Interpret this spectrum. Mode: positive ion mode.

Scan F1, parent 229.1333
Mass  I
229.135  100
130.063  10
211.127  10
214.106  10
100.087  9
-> Best ion formula, uncertain: C14H17N2O+. Confidence 0.52. Retention 243 s.
Fragment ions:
- m/z 229.135 C14H17N2O+ precursor
- m/z 130.063 C9H8N+ (loss of C5H9NO)
Chance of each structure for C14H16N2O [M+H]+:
- Cc1cc(N)ccc1-c1cc(O)c(N)cc1C (in silico): 0.10
- none of these: 0.90

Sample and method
Organism or sample type: Staphylococcus aureus
Acquired on: maXis
Preparation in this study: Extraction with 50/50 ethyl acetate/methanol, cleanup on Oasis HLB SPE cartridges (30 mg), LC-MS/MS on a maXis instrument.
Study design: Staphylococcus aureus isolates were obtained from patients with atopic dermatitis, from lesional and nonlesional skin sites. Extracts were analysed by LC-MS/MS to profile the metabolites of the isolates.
Material: bacterial isolate extract
Extract: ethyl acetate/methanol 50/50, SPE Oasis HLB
Clinical group: atopic dermatitis
Data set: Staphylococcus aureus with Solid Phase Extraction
